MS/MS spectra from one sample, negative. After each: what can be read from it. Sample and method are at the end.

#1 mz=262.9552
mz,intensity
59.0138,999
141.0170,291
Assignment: Reads as salt cluster ion (C4H4O6ClF3Na-). The spectrum may be mixed. Eluted at 6.3 min. Collision energy 77.

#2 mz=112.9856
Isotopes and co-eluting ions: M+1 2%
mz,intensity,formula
40.0193,31,
68.9958,999,CF3-
112.9856,157,C2F3O2- precursor
Assignment: Likely Trifluoroacetic acid, O=C(O)C(F)(F)F (C2HF3O2, [M-H]-). Eluted at 6.3 min. Collision energy 77.
Structure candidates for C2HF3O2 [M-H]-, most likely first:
0.82 Trifluoroacetic acid, O=C(O)C(F)(F)F
0.18 something else

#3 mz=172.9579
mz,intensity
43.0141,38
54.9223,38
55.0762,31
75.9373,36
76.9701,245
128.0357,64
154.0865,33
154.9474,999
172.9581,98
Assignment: Reads as inorganic or metal-containing ion. Eluted at 6.3 min. Collision energy 77.

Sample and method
Source: Mus musculus
Instrument: Thermo orbitrap exploris 240
Study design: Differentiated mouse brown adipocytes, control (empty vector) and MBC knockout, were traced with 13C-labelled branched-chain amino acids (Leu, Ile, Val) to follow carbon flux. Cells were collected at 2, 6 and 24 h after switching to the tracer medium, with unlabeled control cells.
Treatment: unlabeled BCAA
Material: differentiated brown adipocytes
Genotype: control (empty vector)
Sample: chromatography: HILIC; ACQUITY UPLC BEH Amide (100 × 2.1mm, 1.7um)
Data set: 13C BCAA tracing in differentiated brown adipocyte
